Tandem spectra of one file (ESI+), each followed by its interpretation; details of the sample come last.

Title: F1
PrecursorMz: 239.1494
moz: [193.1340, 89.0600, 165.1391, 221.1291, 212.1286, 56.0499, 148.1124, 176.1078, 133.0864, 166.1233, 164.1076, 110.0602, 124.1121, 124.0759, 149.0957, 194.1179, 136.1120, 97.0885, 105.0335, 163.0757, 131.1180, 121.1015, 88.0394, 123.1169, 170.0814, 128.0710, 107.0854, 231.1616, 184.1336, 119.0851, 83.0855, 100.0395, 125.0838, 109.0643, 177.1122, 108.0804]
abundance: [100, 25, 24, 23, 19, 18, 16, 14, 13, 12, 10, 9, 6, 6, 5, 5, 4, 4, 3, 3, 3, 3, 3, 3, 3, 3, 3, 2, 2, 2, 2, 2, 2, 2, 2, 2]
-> Tentative composition C10H23O6+. The call may need more than this one scan. Much of the strong signal is not assigned to this ion. The spectrum may be mixed. RT = 544 s Energy setting: 40.

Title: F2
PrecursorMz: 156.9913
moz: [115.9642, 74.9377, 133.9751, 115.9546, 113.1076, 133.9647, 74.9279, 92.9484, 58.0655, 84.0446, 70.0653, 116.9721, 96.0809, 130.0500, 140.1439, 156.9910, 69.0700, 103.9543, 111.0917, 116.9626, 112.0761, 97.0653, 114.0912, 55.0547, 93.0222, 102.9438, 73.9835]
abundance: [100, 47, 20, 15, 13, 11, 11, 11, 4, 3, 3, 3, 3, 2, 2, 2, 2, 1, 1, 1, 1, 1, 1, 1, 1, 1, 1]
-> Likely inorganic or metal-containing ion. Confidence 0.80. RT = 545 s Energy setting: 40.

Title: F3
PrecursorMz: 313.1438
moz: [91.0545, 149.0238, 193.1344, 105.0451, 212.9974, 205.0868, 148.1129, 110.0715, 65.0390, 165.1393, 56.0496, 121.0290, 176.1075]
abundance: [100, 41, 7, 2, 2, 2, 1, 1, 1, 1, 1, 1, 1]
ann: ["C7H7+", "C8H5O3+ (loss of C11H16O)", null, null, null, null, null, null, null, null, null, null, null]
-> [M+H]+ of C19H20O4; probably Benzyl butyl phthalate, CCCCOC(=O)c1ccccc1C(=O)OCc1ccccc1 or a near isomer. Confidence 0.86. RT = 546 s Energy setting: 40.
Structure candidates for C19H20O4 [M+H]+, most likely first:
  Benzyl butyl phthalate, CCCCOC(=O)c1ccccc1C(=O)OCc1ccccc1: 0.86
  something else: 0.14

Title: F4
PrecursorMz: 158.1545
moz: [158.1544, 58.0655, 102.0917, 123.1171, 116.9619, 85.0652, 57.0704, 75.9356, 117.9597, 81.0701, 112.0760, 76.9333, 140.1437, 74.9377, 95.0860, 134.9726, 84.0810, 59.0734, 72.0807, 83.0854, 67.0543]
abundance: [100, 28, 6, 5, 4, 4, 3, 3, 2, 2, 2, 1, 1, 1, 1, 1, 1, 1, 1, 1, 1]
ann: ["C9H20NO+ (precursor)", "C3H8N+ (loss of C6H12O)", "C5H12NO+ (loss of C4H8)", "C9H15+ (loss of H2O + NH3)", null, "C5H9O+ (loss of C4H11N)", "C4H9+ (loss of C5H11NO)", null, null, "C6H9+ (loss of C3H11NO)", null, null, "C9H18N+ (loss of H2O)", null, null, null, null, null, null, null, null]
-> [M+H]+ of C9H19NO, probably 2,2,6,6-Tetramethyl-4-piperidinol, CC1(C)CC(O)CC(C)(C)N1. Confidence 0.75. RT = 549 s Energy setting: 40.
Structure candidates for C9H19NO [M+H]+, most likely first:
  2,2,6,6-Tetramethyl-4-piperidinol, CC1(C)CC(O)CC(C)(C)N1: 0.75
  something else: 0.25

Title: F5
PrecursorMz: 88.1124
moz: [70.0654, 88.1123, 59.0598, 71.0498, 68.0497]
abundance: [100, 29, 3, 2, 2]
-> Ion formula C5H14N+; adduct and structure open. The spectrum may be mixed. RT = 549 s Energy setting: 40.

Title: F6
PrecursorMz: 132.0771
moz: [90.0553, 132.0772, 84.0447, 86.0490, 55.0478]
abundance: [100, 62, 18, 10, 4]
ann: ["C3H8NO2+ (loss of CH2N2)", "C4H10N3O2+ (precursor)", null, null, null]
-> Ion C4H10N3O2+, likely [M+H]+ of C4H9N3O2; structure open. Confidence 0.78. RT = 550 s Energy setting: 40.
Structure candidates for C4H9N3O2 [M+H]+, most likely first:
  Creatine, CN(CC(=O)O)C(=N)N: 0.36
  2-carbamimidamidopropanoic acid, CC(NC(=N)N)C(=O)O: 0.04
  something else: 0.60

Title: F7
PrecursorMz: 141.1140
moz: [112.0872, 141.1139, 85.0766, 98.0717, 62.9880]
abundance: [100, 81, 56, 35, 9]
ann: ["C5H10N3+ (loss of CH3N)", "C6H13N4+ (precursor)", "C4H9N2+ (loss of C2H4N2)", "C4H8N3+ (loss of C2H5N)", null]
-> [M+H]+ of C6H12N4; probably Methenamine, C1N2CN3CN1CN(C2)C3 or a near isomer. Confidence 0.80. RT = 550 s Energy setting: 40.
Structure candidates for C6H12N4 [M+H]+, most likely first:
  Methenamine, C1N2CN3CN1CN(C2)C3: 0.40
  1,3,5-triazatricyclo[3.3.1.03,7]nonan-7-amine, NC12CN3CN(CN1C3)C2: 0.03
  1,2,3,4,5,6,7,8-octahydropyrazino[2,3-b]pyrazine, C1CNC2=C(N1)NCCN2: 0.03
  something else: 0.54

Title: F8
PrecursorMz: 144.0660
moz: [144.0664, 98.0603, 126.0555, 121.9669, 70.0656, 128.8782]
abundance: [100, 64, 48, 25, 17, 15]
ann: ["C6H10NO3+ (precursor)", "C5H8NO+ (loss of CH2O2)", "C6H8NO2+ (loss of H2O)", null, "C4H8N+ (loss of C2H2O3)", null]
-> Ion C6H10NO3+, likely [M+H]+ of C6H9NO3; structure open. Confidence 0.89. RT = 551 s Energy setting: 40.
Structure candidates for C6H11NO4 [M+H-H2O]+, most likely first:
  hydroxyallysine, NC(CCC(O)C=O)C(=O)O: 0.14
  something else: 0.86

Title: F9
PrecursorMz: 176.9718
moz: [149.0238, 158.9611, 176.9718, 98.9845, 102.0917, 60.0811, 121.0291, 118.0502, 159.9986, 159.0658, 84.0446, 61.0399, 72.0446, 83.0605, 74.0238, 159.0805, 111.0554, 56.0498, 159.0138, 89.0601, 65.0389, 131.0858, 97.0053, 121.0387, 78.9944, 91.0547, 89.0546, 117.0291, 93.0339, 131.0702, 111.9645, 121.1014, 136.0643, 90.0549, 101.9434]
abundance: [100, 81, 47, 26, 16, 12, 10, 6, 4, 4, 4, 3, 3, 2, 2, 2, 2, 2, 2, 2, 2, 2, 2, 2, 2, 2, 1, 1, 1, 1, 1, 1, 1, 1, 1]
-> Tentative composition CH7O6P2+. The call may need more than this one scan. The spectrum may be mixed. RT = 551 s Energy setting: 40.

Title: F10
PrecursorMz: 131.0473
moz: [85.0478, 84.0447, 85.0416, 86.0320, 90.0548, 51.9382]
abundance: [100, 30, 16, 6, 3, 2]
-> By mass alone: 84.0447 C4H6NO+. Commonly read as 84.0447 (glutamate or glutamine fragment), though other structures fit. The spectrum may be mixed. RT = 551 s Energy setting: 40.

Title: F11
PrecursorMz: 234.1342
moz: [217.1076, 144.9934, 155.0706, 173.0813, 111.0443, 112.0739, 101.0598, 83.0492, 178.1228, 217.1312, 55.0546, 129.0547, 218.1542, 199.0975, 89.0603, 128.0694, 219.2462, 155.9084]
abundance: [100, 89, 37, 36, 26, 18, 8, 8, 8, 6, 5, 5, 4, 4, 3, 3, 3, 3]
ann: ["C10H17O5+ (loss of NH3)", null, "C8H11O3+ (loss of C2H9NO2)", "C8H13O4+ (loss of C2H7NO)", "C6H7O2+ (loss of C4H13NO3)", null, "C5H9O2+ (loss of C5H11NO3)", "C5H7O+ (loss of C5H13NO4)", null, null, "C4H7+ (loss of C6H13NO5)", "C6H9O3+ (loss of C4H11NO2)", null, "C10H15O4+ (loss of H2O + NH3)", null, null, null, null]
-> [M+NH4]+ of C10H16O5; probably Lactone G (AA-DEG), O=C1CCCCC(=O)OCCOCCO1 or a near isomer. Confidence 0.76. The spectrum may be mixed. RT = 551 s Energy setting: 40.
Structure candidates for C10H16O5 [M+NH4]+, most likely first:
  Lactone G (AA-DEG), O=C1CCCCC(=O)OCCOCCO1: 0.39
  9,10-dimethyl-1,4,7-trioxacycloundecane-8,11-dione, CC1C(=O)OCCOCCOC(=O)C1C: 0.03
  something else: 0.58

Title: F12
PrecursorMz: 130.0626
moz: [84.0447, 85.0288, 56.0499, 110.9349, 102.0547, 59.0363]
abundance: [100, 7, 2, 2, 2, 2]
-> By mass alone: 85.0288 C4H5O2+, 84.0447 C4H6NO+. Commonly read as 84.0447 (glutamate or glutamine fragment), though other structures fit. The spectrum may be mixed. RT = 552 s Energy setting: 40.

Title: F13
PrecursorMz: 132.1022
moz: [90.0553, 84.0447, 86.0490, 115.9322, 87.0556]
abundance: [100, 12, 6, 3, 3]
ann: ["C3H8NO2+ (loss of C3H6)", "C4H6NO+ (loss of C2H8O)", null, null, null]
-> Ion C6H14NO2+, likely [M+H]+ of C6H13NO2; structure open. Confidence 0.89. The spectrum may be mixed. RT = 552 s Energy setting: 40.
Structure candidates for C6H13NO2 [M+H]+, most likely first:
  propan-2-yl (2S)-2-aminopropanoate, CC(C)OC(=O)C(C)N: 0.06
  propan-2-yl 2-(methylamino)acetate, CNCC(=O)OC(C)C: 0.04
  propan-2-yl N,N-dimethylcarbamate, CC(C)OC(=O)N(C)C: 0.03
  something else: 0.87

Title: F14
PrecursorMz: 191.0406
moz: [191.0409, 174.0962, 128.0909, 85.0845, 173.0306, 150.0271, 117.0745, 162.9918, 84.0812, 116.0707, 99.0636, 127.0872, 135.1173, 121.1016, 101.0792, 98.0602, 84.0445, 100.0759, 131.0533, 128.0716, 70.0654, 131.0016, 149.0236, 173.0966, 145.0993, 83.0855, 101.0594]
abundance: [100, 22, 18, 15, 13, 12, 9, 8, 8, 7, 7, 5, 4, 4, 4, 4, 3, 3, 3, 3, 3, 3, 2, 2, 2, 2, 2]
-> Mass differences fit H2O to 173.0306. RT = 552 s Energy setting: 40.

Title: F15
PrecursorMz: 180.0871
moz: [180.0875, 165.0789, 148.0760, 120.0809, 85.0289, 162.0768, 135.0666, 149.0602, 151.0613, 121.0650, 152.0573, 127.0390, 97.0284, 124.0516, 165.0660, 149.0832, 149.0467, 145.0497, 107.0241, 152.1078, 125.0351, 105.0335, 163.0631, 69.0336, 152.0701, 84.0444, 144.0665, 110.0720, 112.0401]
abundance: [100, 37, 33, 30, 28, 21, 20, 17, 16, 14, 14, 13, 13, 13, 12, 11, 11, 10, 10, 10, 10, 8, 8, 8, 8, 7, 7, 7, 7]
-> Tentative composition C6H14NO5+. RT = 553 s Energy setting: 40.

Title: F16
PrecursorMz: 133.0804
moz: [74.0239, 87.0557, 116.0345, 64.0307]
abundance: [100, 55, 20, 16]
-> Tentatively Creatine, CN(CC(=O)O)C(=N)N (C4H9N3O2, [M+H]+). What was isolated is the M+1 isotope of that ion. Confidence 0.61. The spectrum may be mixed. RT = 553 s Energy setting: 40.

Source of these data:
MS platform: Thermo Q Exactive HF-X Orbitrap
Preparation in this study: Serum extracted with 10 volumes ice-cold 80% methanol with 13C6-hippuric acid internal standard; HILIC (SeQuant ZIC-pHILIC) LC-MS on Q Exactive HF-X, full MS with polarity switching; pooled QC with data-dependent MS/MS.
Run details: run type: pooled QC; method: positive ion data-dependent MS/MS; material: Blood (serum); chromatography: HILIC; SeQuant ZIC- pHILIC (150 x 2.1mm,5um)
Project: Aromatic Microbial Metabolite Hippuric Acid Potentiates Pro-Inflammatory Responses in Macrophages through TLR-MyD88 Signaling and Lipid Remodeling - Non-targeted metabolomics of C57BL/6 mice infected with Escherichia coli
